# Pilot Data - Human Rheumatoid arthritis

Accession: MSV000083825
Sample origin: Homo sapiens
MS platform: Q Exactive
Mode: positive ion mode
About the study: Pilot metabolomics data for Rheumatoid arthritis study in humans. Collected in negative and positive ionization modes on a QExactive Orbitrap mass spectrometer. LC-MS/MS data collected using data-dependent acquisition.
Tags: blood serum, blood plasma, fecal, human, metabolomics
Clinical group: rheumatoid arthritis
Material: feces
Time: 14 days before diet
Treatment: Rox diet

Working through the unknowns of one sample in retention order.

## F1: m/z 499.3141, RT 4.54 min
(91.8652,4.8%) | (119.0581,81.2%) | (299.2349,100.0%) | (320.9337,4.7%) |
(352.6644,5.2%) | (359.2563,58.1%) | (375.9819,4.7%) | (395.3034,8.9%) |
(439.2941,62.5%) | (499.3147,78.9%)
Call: Mass differences fit C2H4O2 to 439.2941. Ranked ion formulas (unconfirmed): C27H44N2NaO5+, score 0.18. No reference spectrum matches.

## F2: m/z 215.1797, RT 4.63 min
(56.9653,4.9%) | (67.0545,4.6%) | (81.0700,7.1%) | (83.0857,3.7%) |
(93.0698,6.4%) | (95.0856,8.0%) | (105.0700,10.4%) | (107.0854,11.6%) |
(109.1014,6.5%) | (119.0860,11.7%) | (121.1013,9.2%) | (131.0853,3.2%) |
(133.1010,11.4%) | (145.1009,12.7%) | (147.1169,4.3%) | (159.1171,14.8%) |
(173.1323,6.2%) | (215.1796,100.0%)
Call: Mass differences fit C3H6 to 173.1323, C4H8 to 159.1171, C5H8 to 147.1169. Ranked ion formulas (unconfirmed): C16H23+, score 0.81. Under C16H23+: assigned ions: 173.1323 C13H17+, 159.1171 C12H15+, 147.1169 C11H15+, 145.1009 C11H13+, 133.1010 C10H13+, 131.0853 C10H11+, 121.1013 C9H13+, 119.0860 C9H11+, 109.1014 C8H13+, 107.0854 C8H11+, 105.0700 C8H9+, 95.0856 C7H11+, 93.0698 C7H9+, 83.0857 C6H11+, 81.0700 C6H9+, 67.0545 C5H7+. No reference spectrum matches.

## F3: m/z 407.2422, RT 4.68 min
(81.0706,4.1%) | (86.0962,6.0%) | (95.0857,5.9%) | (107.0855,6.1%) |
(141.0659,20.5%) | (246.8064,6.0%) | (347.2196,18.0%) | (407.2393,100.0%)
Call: Low-mass fragments fit 141.0659 C6H9N2O2+, 107.0855 C8H11+, 95.0857 C7H11+, 86.0962 C5H12N+. Formula: undetermined. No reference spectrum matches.

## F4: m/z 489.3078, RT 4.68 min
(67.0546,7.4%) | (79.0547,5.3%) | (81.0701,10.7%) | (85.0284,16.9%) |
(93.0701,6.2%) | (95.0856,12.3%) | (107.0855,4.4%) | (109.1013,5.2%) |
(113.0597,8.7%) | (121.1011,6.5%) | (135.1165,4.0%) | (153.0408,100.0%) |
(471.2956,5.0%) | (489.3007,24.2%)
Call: Ion formula probably C26H41N4O5+. Estimated probability 0.53.
Peaks:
  471.2956: C26H39N4O4+ loss of H2O
  153.0408: C5H5N4O2+
  135.1165: C10H15+
  121.1011: C9H13+
  113.0597: C6H9O2+
  109.1013: C8H13+
  107.0855: C8H11+
  95.0856: C7H11+
  93.0701: C7H9+
  85.0284: C4H5O2+
  81.0701: C6H9+
  79.0547: C6H7+
  67.0546: C5H7+

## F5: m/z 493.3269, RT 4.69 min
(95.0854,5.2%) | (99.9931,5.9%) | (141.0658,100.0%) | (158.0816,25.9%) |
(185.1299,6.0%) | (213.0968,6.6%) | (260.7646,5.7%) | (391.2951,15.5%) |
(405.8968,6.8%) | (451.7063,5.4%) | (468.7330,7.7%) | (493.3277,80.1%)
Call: Ion formula probably C30H46NaO4+. Another ion of the same compound would help confirm this. Much of the strong signal is not assigned to this ion.

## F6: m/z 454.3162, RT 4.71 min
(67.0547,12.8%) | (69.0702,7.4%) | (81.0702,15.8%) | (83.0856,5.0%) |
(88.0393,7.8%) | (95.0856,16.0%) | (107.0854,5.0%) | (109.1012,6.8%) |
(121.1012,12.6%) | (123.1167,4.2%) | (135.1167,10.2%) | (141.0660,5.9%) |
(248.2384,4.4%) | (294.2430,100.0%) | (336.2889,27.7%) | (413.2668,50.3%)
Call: Low-mass fragments fit 141.0660 C6H9N2O2+, 135.1167 C10H15+, 121.1012 C9H13+, 109.1012 C8H13+, 107.0854 C8H11+, 95.0856 C7H11+, 88.0393 C3H6NO2+, 83.0856 C6H11+, 81.0702 C6H9+, 69.0702 C5H9+, 67.0547 C5H7+. Formula: undetermined. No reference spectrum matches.

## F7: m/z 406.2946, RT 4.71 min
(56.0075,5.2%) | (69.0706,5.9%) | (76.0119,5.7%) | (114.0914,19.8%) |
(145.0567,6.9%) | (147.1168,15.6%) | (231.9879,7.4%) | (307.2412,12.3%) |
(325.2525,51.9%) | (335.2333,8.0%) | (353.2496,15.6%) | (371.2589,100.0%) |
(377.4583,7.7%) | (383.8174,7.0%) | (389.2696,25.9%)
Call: [M+NH4]+ of C24H36O4; best candidate, uncertain: 3,12-Diketocholanic acid, CC(CCC(=O)O)C1CCC2C3CCC4CC(=O)CCC4(C)C3CC(=O)C12C. Class: Steroids and steroid derivatives. Estimated probability 0.59.
Peaks:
  389.2696: C24H37O4+ loss of NH3
  371.2589: C24H35O3+ loss of H2O + NH3
  325.2525: C23H33O+ loss of CH7NO3
  307.2412: C23H31+ loss of CH9NO4
  147.1168: C11H15+
  69.0706: C5H9+
Chance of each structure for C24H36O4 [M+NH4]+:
  3,12-Diketocholanic acid, CC(CCC(=O)O)C1CCC2C3CCC4CC(=O)CCC4(C)C3CC(=O)C12C: 59%
  3,7-Diketocholanic acid, CC(CCC(=O)O)C1CCC2C3C(=O)CC4CC(=O)CCC4(C)C3CCC12C: 8%
  3,6-Diketocholanic acid, CC(CCC(=O)O)C1CCC2C3CC(=O)C4CC(=O)CCC4(C)C3CCC12C: 3%
  7,12-Dioxo-5beta-cholan-24-oic acid, CC(CCC(=O)O)C1CCC2C3C(=O)CC4CCCCC4(C)C3CC(=O)C12C: 3%
  something else: 27%

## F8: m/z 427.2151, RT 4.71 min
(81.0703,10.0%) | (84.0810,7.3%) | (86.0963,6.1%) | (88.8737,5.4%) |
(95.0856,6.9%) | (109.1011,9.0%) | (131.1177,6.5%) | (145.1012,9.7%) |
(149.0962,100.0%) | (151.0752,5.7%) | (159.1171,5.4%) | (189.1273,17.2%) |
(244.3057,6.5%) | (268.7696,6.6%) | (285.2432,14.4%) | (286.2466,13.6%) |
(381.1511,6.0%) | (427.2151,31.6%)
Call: Low-mass fragments fit 159.1171 C12H15+, 149.0962 C10H13O+, 145.1012 C11H13+, 131.1177 C6H15N2O+, 109.1011 C8H13+, 95.0856 C7H11+, 86.0963 C5H12N+, 84.0810 C5H10N+, 81.0703 C6H9+. Formula: undetermined. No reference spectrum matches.

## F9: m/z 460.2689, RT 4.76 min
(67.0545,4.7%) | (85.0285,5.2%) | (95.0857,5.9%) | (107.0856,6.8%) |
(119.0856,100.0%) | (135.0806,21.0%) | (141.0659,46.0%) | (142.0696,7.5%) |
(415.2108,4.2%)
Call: Low-mass fragments fit 141.0659 C6H9N2O2+, 135.0806 C9H11O+, 119.0856 C9H11+, 107.0856 C8H11+, 95.0857 C7H11+, 85.0285 C4H5O2+. Formula: undetermined. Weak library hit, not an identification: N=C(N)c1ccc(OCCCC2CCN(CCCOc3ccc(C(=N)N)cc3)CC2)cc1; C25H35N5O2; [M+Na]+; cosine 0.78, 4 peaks.

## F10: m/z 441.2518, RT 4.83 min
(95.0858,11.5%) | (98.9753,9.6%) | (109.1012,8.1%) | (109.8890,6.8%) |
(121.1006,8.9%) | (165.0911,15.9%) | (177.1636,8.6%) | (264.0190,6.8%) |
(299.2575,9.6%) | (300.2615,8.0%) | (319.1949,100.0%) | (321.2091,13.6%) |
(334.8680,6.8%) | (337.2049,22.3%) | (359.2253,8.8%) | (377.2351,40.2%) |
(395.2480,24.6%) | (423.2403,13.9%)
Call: Mass differences fit CH2O2 + H2O to 377.2351. Low-mass fragments fit 165.0911 C10H13O2+, 109.1012 C8H13+, 95.0858 C7H11+. Ranked ion formulas (unconfirmed): C20H41O8S+, score 0.21. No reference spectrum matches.

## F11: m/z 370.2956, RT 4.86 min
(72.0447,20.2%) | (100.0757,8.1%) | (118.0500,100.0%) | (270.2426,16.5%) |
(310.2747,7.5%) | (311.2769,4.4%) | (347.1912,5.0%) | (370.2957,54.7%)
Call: Ion formula probably C21H40NO4+. Estimated probability 0.73.
Peaks:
  370.2957: C21H40NO4+ (precursor)
  310.2747: C19H36NO2+ loss of C2H4O2
  270.2426: C16H32NO2+ loss of C5H8O2
  118.0500: C4H8NO3+
  100.0757: C5H10NO+
  72.0447: C3H6NO+

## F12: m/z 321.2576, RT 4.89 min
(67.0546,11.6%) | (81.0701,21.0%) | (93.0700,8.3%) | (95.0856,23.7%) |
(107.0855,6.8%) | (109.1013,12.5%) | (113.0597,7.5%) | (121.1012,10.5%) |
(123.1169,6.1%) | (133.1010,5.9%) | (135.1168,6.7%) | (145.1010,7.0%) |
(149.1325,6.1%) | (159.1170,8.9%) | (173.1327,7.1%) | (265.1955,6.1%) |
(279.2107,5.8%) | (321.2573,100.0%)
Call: Ion formula probably C24H33+. Estimated probability 0.56.
Peaks:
  321.2573: C24H33+ (precursor)
  279.2107: C21H27+ loss of C3H6
  265.1955: C20H25+ loss of C4H8
  173.1327: C13H17+ loss of C11H16
  159.1170: C12H15+ loss of C12H18
  149.1325: C11H17+ loss of C13H16
  145.1010: C11H13+ loss of C13H20
  135.1168: C10H15+ loss of C14H18
  133.1010: C10H13+ loss of C14H20
  123.1169: C9H15+ loss of C15H18
  121.1012: C9H13+
  109.1013: C8H13+
  107.0855: C8H11+
  95.0856: C7H11+
  93.0700: C7H9+
  81.0701: C6H9+
  67.0546: C5H7+

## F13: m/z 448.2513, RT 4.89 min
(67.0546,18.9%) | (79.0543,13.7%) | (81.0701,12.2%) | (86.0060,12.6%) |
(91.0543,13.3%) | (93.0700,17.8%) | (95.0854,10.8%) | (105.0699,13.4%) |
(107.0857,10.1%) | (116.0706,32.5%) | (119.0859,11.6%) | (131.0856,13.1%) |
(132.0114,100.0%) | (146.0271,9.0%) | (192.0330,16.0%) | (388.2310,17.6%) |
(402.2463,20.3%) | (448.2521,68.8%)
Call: Ion formula probably C25H38NO4S+. This scan alone may not settle the call. Estimated probability 0.77.
Peaks:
  448.2521: C25H38NO4S+ (precursor)
  402.2463: C24H36NO2S+ loss of CH2O2
  388.2310: C23H34NO2S+ loss of C2H4O2
  192.0330: C6H10NO4S+
  146.0271: C5H8NO2S+
  132.0114: C4H6NO2S+
  131.0856: C10H11+
  119.0859: C9H11+
  116.0706: C5H10NO2+
  107.0857: C8H11+
  105.0699: C8H9+
  95.0854: C7H11+
  93.0700: C7H9+
  91.0543: C7H7+
  86.0060: C3H4NS+
  81.0701: C6H9+
  79.0543: C6H7+
  67.0546: C5H7+

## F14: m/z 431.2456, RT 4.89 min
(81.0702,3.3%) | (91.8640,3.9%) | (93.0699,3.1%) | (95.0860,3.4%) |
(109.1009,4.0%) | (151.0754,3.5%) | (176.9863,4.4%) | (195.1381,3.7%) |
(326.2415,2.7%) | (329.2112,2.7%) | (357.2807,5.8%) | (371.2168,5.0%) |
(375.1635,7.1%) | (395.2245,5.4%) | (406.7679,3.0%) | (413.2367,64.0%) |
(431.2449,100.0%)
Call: Ranked ion formulas (unconfirmed): C25H36ClN2O2+, score 0.59; C22H39O6S+, score 0.21; C24H36N2O3P+, score 0.18. Top candidate: [M+H]+ of C25H35ClN2O2. Under C25H36ClN2O2+: assigned ions: 413.2367 C25H34ClN2O+, 395.2245 C25H32ClN2+, 195.1381 C12H19O2+, 151.0754 C9H11O2+, 109.1009 C8H13+, 95.0860 C7H11+, 93.0699 C7H9+, 81.0702 C6H9+. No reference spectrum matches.

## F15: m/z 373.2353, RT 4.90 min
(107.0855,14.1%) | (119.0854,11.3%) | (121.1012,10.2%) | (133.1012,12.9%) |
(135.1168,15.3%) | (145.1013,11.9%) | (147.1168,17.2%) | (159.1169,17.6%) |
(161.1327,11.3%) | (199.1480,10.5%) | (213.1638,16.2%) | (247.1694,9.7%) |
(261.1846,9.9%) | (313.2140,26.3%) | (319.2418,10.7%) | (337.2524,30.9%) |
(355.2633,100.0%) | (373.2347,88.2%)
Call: The ion is C21H34NaO4+. Another ion of the same compound would help confirm this. Estimated probability 0.91.
Peaks:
  373.2347: C21H34NaO4+ (precursor)
  313.2140: C19H30NaO2+ loss of C2H4O2
  261.1846: C17H25O2+ loss of C4H9NaO2
  247.1694: C16H23O2+ loss of C5H11NaO2
  213.1638: C16H21+ loss of C5H13NaO4
  199.1480: C15H19+ loss of C6H15NaO4
  161.1327: C12H17+
  159.1169: C12H15+
  147.1168: C11H15+
  145.1013: C11H13+
  135.1168: C10H15+
  133.1012: C10H13+
  121.1012: C9H13+
  119.0854: C9H11+
  107.0855: C8H11+

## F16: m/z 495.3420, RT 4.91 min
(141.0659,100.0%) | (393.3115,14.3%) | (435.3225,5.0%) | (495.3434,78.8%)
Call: Ranked ion formulas (unconfirmed): C27H47N2O6+, score 0.51. Under C27H47N2O6+: fragment formulas: 435.3225 C25H43N2O4+, 393.3115 C23H41N2O3+, 141.0659 C6H9N2O2+. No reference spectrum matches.

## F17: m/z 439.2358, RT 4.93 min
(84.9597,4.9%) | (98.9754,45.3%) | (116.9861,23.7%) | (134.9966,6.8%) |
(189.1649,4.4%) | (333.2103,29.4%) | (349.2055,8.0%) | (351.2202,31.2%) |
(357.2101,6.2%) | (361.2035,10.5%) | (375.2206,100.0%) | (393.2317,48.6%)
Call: Mass differences fit CH2O2 to 393.2317, CH2O2 + H2O to 375.2206. Formula: undetermined. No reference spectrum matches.

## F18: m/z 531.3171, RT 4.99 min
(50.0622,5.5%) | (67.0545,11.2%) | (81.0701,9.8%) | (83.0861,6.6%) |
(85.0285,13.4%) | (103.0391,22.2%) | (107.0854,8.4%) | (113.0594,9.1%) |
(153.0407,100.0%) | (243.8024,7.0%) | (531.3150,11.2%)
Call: Low-mass fragments fit 113.0594 C6H9O2+, 107.0854 C8H11+, 103.0391 C4H7O3+, 85.0285 C4H5O2+, 81.0701 C6H9+, 67.0545 C5H7+. Ranked ion formulas (unconfirmed): C28H43N4O6+, score 0.19. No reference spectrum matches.

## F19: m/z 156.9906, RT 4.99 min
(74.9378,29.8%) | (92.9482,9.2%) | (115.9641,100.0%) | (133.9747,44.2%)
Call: Reads as inorganic or metal-containing ion. Estimated probability 0.80.

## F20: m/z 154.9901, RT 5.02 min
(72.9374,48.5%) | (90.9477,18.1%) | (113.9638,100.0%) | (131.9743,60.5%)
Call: Reads as inorganic or metal-containing ion. Estimated probability 0.80.

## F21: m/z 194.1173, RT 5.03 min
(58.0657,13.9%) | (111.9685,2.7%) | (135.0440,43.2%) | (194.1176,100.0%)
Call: [M]+ of C11H16NO2; best candidate, uncertain: (4-carboxyphenyl)methyl-trimethylazanium, C[N+](C)(C)Cc1ccc(C(=O)O)cc1. Estimated probability 0.58.
Peaks:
  194.1176: C11H16NO2+ (precursor)
  135.0440: C8H7O2+ loss of C3H9N
  58.0657: C3H8N+ loss of C8H8O2
Chance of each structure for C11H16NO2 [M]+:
  (4-carboxyphenyl)methyl-trimethylazanium, C[N+](C)(C)Cc1ccc(C(=O)O)cc1: 58%
  (3-carboxyphenyl)methyl-trimethylazanium, C[N+](C)(C)Cc1cccc(C(=O)O)c1: 6%
  something else: 36%

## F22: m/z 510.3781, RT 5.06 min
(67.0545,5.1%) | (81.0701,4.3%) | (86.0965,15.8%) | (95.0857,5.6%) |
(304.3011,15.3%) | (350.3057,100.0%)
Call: Ranked ion formulas (unconfirmed): C29H52NO6+, score 0.81. Under C29H52NO6+: assigned ions: 350.3057 C22H40NO2+, 95.0857 C7H11+, 86.0965 C5H12N+, 81.0701 C6H9+, 67.0545 C5H7+. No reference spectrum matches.

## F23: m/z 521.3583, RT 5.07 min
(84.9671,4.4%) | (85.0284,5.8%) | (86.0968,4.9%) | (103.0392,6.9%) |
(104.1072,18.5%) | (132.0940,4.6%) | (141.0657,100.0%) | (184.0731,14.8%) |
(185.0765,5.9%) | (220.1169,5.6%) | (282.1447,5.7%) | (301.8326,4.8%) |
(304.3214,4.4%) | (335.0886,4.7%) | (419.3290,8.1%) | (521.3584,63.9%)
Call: Low-mass fragments fit 141.0657 C6H9N2O2+, 104.1072 C5H14NO+, 103.0392 C4H7O3+, 85.0284 C4H5O2+. Formula: undetermined. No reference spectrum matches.

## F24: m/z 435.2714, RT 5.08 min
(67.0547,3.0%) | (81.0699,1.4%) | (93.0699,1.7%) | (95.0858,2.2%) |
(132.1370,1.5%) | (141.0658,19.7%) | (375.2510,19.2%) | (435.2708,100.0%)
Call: Ion formula probably C23H40NaO6+. Estimated probability 0.71.
Peaks:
  435.2708: C23H40NaO6+ (precursor)
  375.2510: C21H36NaO4+ loss of C2H4O2
  95.0858: C7H11+
  93.0699: C7H9+
  81.0699: C6H9+
  67.0547: C5H7+

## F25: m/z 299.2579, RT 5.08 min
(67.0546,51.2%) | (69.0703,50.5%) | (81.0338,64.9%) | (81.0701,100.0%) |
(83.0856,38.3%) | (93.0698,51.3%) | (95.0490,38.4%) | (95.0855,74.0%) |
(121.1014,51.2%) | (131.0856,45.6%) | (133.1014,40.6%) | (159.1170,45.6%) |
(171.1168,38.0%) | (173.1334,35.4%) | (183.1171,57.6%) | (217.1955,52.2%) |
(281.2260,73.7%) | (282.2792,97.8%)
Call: Low-mass fragments fit 95.0855 C7H11+, 95.0490 C6H7O+, 93.0698 C7H9+, 83.0856 C6H11+, 81.0701 C6H9+, 81.0338 C5H5O+, 69.0703 C5H9+, 67.0546 C5H7+. Formula: undetermined. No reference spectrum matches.
